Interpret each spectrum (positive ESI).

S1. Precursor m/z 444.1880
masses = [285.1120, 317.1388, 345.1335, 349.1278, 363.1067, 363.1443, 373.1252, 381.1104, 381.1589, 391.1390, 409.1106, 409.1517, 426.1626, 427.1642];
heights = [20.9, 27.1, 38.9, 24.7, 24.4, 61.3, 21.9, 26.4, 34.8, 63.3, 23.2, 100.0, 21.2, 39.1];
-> Reads as metal adduct ion. RT 4.4 min.

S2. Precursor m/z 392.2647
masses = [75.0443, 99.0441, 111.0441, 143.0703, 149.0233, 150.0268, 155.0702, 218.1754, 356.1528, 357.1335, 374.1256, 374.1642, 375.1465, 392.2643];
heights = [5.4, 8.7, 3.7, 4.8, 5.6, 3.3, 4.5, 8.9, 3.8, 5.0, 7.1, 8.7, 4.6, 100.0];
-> Small ions: 155.0702 C8H11O3+, 143.0703 C7H11O3+, 111.0441 C6H7O2+, 99.0441 C5H7O2+, 75.0443 C3H7O2+. No confident formula. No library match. RT 4.4 min.

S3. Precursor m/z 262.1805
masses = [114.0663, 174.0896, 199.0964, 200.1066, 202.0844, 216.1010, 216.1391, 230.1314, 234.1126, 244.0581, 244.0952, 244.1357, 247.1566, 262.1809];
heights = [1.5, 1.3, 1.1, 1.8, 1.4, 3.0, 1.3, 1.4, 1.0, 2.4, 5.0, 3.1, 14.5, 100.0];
assignment = ["", "", "", "C13H14NO+ loss of C3H10O", "", "", "C14H18NO+ loss of C2H6O", "", "", "", "", "", "C15H21NO2+•", "C16H24NO2+ precursor"]
-> Ion formula probably C16H24NO2+. RT 4.4 min.

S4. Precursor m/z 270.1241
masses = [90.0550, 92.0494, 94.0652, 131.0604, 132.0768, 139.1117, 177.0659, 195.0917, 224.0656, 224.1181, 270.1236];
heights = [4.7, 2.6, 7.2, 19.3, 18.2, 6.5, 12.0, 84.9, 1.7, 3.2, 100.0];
assignment = ["C3H8NO2+", "", "C6H8N+", "C8H7N2+", "C4H10N3O2+", "", "C9H9N2O2+ loss of C6H7N", "C13H11N2+ loss of C2H5NO2", "", "", "C15H16N3O2+ precursor"]
-> Tentatively 2-(dianilinomethylideneamino)acetic acid, O=C(O)CN=C(Nc1ccccc1)Nc1ccccc1 (C15H15N3O2, [M+H]+). Likely class: Benzene and substituted derivatives. RT 4.5 min.
Structure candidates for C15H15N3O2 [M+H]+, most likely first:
- 2-(dianilinomethylideneamino)acetic acid, O=C(O)CN=C(Nc1ccccc1)Nc1ccccc1, p=66%
- none of these, p=34%

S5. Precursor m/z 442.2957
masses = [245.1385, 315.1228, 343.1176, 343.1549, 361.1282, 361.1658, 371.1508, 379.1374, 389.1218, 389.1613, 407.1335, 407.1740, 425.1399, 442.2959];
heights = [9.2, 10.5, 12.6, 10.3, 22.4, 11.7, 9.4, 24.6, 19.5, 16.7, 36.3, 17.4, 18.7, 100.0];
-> No confident formula. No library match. RT 4.5 min.

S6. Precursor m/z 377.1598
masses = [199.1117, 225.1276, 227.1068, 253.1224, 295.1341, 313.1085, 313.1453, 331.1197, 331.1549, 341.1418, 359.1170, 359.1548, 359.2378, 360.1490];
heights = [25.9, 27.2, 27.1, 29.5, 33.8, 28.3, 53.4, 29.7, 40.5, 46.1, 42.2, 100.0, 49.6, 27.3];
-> Likely formula C20H24O7 ([M+H]+, ion C20H25O7+). RT 4.4 min.

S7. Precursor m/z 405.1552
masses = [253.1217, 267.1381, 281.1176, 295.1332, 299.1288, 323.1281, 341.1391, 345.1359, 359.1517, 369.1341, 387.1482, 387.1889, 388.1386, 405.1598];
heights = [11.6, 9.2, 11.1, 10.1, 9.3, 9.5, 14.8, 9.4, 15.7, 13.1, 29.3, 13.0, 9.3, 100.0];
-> Neutral losses: 2 H2O to 369.1341, CH2O2 + H2O to 341.1391. No confident formula. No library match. RT 4.4 min.

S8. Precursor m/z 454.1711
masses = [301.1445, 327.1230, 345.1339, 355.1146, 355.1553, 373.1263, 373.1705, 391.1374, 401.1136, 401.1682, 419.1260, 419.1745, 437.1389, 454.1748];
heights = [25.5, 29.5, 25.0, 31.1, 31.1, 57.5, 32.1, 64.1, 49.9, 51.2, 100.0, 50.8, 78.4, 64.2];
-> No confident formula. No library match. RT 4.4 min.

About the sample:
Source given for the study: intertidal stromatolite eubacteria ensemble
Acquired on: Q Exactive
Setting: stromatolite barrage pool
Material: pool water (dissolved organic matter)
Method: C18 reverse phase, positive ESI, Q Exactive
Site: S1
Dataset: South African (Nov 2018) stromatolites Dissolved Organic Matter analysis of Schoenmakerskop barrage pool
